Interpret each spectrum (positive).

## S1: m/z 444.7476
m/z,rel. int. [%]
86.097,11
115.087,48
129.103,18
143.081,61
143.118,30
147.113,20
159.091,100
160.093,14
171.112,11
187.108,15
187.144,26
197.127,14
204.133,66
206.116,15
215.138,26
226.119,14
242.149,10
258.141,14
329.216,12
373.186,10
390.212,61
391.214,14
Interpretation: Small ions: 159.091 C10H11N2+, 143.081 C6H11N2O2+, 115.087 C5H11N2O+. No formula scored well. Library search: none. Observed at 3.4 min.

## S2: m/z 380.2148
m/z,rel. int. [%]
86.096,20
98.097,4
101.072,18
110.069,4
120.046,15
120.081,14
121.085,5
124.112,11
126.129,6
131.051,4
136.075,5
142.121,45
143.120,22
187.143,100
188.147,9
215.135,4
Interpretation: Ion C19H30N3O5+, likely [M+H]+ of C19H29N3O5; structure open. This scan alone may not settle the call. Observed at 3.5 min.
Chance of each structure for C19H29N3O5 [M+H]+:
Thr-Leu-Phe, CC(C)CC(NC(=O)C(N)C(C)O)C(=O)NC(Cc1ccccc1)C(=O)O, p=0.14
Leu-Thr-Phe, CC(C)CC(N)C(=O)NC(C(=O)NC(Cc1ccccc1)C(=O)O)C(C)O, p=0.07
Thr-Ile-Phe, CCC(C)C(NC(=O)C(N)C(C)O)C(=O)NC(Cc1ccccc1)C(=O)O, p=0.07
Leu-Phe-Thr, CC(C)CC(N)C(=O)NC(Cc1ccccc1)C(=O)NC(C(=O)O)C(C)O, p=0.05
other, p=0.67

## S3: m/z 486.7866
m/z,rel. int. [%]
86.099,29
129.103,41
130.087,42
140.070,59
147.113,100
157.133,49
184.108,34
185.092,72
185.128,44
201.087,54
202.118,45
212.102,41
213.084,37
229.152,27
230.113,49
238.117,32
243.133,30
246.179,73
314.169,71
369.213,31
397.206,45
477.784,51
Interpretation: Small ions: 147.113 C6H15N2O2+, 130.087 C6H12NO2+, 129.103 C6H13N2O+. No formula scored well. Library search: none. Observed at 3.6 min.

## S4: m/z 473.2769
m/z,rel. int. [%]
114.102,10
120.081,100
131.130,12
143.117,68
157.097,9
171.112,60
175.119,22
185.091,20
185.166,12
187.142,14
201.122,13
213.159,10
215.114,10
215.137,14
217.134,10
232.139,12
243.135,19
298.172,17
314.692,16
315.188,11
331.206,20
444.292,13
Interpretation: Small ions: 120.081 C8H10N+, 114.102 C5H12N3+. No formula scored well. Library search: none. Observed at 3.7 min.

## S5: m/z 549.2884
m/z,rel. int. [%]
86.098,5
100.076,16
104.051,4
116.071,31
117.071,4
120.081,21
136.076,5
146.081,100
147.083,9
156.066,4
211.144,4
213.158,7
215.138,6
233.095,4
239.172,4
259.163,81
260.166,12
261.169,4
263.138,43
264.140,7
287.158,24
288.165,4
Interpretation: Best ion formula, uncertain: C27H41N4O8+. Observed at 3.7 min.

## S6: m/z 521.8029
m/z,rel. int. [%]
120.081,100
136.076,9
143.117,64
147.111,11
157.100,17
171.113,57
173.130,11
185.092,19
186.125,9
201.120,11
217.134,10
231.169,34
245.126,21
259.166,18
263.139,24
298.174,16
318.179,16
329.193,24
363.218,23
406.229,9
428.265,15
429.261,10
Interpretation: Small ions: 171.113 C8H15N2O2+, 120.081 C8H10N+. No formula scored well. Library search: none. Observed at 3.8 min.

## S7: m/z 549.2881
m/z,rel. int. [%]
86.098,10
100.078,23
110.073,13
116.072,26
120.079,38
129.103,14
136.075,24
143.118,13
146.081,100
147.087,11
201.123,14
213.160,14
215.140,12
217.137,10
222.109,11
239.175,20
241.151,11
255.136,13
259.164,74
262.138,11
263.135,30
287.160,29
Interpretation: Small ions: 146.081 C6H12NO3+, 143.118 C7H15N2O+, 129.103 C6H13N2O+. No formula scored well. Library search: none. Observed at 3.8 min.

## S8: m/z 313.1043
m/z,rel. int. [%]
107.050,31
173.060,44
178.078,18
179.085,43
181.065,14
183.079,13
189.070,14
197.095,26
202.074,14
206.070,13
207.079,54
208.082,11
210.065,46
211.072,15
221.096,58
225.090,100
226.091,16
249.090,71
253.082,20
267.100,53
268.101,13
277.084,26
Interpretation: Precursor loses CH2O2 + H2O to 249.090, C5H8O4 to 181.065. Ion formula C18H17O5+; adduct and structure open. This scan alone may not settle the call. Observed at 4.1 min.

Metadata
Organism: Mus musculus
MS platform: maXis 4G
Study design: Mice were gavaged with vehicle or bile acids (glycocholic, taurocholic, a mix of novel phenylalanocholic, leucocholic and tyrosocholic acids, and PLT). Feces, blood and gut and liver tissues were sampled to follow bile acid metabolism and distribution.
Extract: methanol-water (7:3)
Material: caecum
Treatment: vehicle
Project: Bile acids gavage experiment
